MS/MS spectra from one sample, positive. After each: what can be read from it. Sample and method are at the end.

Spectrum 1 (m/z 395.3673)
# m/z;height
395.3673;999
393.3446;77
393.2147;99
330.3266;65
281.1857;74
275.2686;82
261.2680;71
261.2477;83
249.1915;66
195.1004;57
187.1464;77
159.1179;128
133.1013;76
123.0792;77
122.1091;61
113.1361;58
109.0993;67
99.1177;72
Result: Ion formula C29H47+; adduct and structure open. A better scan would help confirm this. RT 9.3 min.

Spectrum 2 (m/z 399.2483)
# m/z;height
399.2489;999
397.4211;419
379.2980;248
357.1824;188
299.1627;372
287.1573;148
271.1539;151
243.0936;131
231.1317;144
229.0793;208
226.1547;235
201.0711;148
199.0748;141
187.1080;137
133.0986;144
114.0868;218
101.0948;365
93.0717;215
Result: Ion formula C18H40O7P+; adduct and structure open. A better scan would help confirm this. RT 9.4 min.

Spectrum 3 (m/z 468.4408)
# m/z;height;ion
468.4465;58;
245.2265;154;
244.2254;353;C14H30NO2+
227.2207;85;
226.2146;999;C14H28NO+
Result: Ion formula probably C29H58NO3+. A better scan would help confirm this. RT 9.4 min.

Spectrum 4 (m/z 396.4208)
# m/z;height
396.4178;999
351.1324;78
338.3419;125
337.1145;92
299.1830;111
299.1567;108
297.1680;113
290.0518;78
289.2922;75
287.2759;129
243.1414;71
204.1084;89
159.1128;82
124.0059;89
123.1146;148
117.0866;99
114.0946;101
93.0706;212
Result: Ion formula probably C26H54NO+. A better scan would help confirm this. RT 9.5 min.

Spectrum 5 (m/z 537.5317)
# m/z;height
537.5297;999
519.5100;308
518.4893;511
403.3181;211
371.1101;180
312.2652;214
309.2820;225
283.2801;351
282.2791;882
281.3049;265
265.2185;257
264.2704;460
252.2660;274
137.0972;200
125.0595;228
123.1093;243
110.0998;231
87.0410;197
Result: Ion formula probably C34H69N2O2+. A better scan would help confirm this. Some main peaks are unassigned, so the spectrum may be mixed. RT 9.5 min.

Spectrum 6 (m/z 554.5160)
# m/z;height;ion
537.5054;622;
536.5028;978;C34H66NO3+ (loss of H2O)
518.4939;424;C34H64NO2+ (loss of 2 H2O)
506.4894;162;C33H64NO2+ (loss of CH4O2)
464.5103;127;
413.3860;120;
329.3212;122;
309.2876;142;
283.2852;283;
282.2790;219;C18H36NO+
272.2565;229;C16H34NO2+
270.2642;120;
265.2628;254;
264.2684;999;C18H34N+
253.2671;181;
252.2647;245;
226.2117;202;
205.1563;118;
Result: Likely the lipid Cer 34:1;O3 (C34H67NO4, [M+H]+). RT 9.6 min.

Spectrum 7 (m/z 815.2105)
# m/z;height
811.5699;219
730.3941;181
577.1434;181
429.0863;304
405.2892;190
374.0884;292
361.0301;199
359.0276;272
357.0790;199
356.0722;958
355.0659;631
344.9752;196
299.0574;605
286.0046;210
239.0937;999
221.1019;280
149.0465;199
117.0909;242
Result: Likely siloxane background ion. A better scan would help confirm this. RT 9.6 min.

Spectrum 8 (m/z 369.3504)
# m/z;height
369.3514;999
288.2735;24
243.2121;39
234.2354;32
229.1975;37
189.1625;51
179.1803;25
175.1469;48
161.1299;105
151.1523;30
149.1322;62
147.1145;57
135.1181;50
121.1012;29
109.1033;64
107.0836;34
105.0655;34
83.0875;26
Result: Ion formula C27H45+; adduct and structure open. RT 9.6 min.

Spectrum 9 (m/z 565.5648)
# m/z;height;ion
565.5668;999;precursor
563.5308;84;
550.5536;64;
341.3258;68;
327.3239;117;C21H43O2+
313.2661;91;
311.3126;201;
310.3103;772;C20H40NO+
309.3263;293;C20H41N2+
299.3065;309;C18H39N2O+
283.2803;60;
282.2771;665;C18H36NO+
281.2920;74;
270.2405;63;C16H32NO2+
256.2337;67;
197.0818;63;
95.0884;60;
81.0718;76;
Result: Ion formula probably C36H73N2O2+. RT 9.7 min.
Structure candidates for C36H72N2O2 [M+H]+, most likely first: 30% N-[2-(hexadecanoylamino)ethyl]octadecanamide, CCCCCCCCCCCCCCCCCC(=O)NCCNC(=O)CCCCCCCCCCCCCCC | 4% N-[4-(hexadecanoylamino)butyl]hexadecanamide, CCCCCCCCCCCCCCCC(=O)NCCCCNC(=O)CCCCCCCCCCCCCCC | 66% other

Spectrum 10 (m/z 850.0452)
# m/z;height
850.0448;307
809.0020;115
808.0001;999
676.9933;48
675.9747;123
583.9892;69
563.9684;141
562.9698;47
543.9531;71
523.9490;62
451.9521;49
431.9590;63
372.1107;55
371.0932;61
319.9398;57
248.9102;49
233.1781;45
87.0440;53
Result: Neutral losses: C3H6 to 808.0001. Small ions: 87.0440 C4H7O2+. RT 9.7 min.

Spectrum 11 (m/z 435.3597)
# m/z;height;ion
435.3653;110;
433.2475;51;
415.4303;80;
405.2132;50;
399.2029;76;
395.2212;62;
271.1862;64;
268.1679;100;
267.1758;120;
231.0929;70;
149.1312;81;C11H17+
116.9963;65;
98.9839;999;H4O4P+
Result: Ion formula C24H52O4P+; adduct and structure open. Class: Organic phosphoric acids and derivatives. A better scan would help confirm this. RT 9.7 min.
Structure candidates for C24H51O4P [M+H]+, most likely first: 47% Tris(2-ethylhexyl)phosphate, CCCCC(CC)COP(=O)(OCC(CC)CCCC)OCC(CC)CCCC | 4% didodecyl hydrogen phosphate, CCCCCCCCCCCCOP(=O)(O)OCCCCCCCCCCCC | 49% other

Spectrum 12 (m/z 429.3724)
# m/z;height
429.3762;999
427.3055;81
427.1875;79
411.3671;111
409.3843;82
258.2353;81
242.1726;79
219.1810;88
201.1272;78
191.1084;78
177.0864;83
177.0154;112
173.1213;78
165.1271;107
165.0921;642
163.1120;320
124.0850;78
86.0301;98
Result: Formula candidates: C29H49O2+ (score 0.35, explains 34%). RT 9.7 min.

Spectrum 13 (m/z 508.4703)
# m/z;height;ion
508.4643;90;
326.3003;46;
310.3022;88;
308.2994;125;
283.2820;93;
282.2817;209;
281.2941;49;
255.2539;89;
255.2270;54;
254.2462;380;C16H32NO+
253.2667;68;
245.2250;66;C18H29+
244.2272;680;C14H30NO2+
227.2211;229;
226.2161;999;C14H28NO+
199.1673;48;
167.1545;47;
109.1043;55;
Result: Likely the lipid Cer 32:2;O2 (C32H61NO3, [M+H]+). RT 9.8 min.

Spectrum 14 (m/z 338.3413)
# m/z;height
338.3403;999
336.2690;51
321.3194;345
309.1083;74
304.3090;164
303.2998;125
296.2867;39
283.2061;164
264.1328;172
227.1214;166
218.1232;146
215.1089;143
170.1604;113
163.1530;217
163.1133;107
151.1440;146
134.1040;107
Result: Ion formula C22H44NO+; adduct and structure open. A better scan would help confirm this. RT 9.8 min.

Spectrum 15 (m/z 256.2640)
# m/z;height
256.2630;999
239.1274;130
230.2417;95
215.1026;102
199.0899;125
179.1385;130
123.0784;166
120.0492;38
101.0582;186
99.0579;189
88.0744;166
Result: Ion formula probably C16H34NO+. A better scan would help confirm this. RT 9.9 min.

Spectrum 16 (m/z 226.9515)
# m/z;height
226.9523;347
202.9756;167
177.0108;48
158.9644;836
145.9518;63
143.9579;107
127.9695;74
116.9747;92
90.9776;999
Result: Probably not a sample metabolite as such: salt cluster ion, C3HO4F3Na3+. RT 9.9 min.

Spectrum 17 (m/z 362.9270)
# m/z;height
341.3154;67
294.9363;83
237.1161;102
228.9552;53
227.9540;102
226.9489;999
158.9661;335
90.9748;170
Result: Likely inorganic or metal-containing ion. RT 9.9 min.

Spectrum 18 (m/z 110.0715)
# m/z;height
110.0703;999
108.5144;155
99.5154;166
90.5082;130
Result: Ion formula C5H8N3+; adduct and structure open. A better scan would help confirm this. RT 9.9 min.

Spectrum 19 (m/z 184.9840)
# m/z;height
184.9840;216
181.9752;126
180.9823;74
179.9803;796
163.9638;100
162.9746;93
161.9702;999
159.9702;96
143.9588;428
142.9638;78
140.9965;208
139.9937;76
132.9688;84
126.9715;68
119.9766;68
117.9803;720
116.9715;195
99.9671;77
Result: Likely inorganic or metal-containing ion. RT 10.0 min.

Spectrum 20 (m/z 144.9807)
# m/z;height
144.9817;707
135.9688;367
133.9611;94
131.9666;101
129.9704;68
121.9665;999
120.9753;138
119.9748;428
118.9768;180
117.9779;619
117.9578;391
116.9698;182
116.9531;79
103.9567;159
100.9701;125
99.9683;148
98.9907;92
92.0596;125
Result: Likely inorganic or metal-containing ion. RT 10.0 min.

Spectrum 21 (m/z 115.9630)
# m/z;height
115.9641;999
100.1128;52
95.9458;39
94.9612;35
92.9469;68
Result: Likely inorganic or metal-containing ion. A better scan would help confirm this. RT 10.0 min.

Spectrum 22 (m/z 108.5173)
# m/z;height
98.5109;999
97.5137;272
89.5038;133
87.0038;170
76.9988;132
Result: Likely inorganic or metal-containing ion. A better scan would help confirm this. RT 10.0 min.

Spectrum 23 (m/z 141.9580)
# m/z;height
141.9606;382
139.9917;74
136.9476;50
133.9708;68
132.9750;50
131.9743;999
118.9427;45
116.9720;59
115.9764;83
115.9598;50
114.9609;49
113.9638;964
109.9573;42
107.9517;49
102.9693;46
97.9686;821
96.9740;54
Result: Likely inorganic or metal-containing ion. RT 10.0 min.

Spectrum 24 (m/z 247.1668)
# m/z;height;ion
247.1677;429;precursor
235.0678;73;
227.8948;83;
226.8996;143;
208.8298;70;
206.1362;54;
194.8877;49;
189.1158;54;
182.9626;50;
172.8697;41;
165.1167;126;
125.0819;48;C5H9N4+
124.0865;999;C6H10N3+
118.9411;42;
Result: Ion formula probably C12H19N6+. A better scan would help confirm this. RT 10.0 min.

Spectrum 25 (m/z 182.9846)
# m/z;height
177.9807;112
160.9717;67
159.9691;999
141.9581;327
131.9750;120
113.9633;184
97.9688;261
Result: Likely inorganic or metal-containing ion. RT 10.0 min.

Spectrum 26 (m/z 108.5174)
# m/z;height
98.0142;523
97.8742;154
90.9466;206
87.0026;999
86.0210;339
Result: Likely inorganic or metal-containing ion. A better scan would help confirm this. RT 10.0 min.

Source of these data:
Source: Homo sapiens
Instrument: maXis
Study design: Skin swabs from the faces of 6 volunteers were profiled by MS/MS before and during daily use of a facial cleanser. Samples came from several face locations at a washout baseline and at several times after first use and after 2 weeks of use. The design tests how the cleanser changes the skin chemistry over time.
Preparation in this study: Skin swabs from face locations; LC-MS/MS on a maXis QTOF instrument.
Material: facial skin swab
Time: day 1, 8 hours after first use
Treatment: Colgate facial cleanser
Dataset: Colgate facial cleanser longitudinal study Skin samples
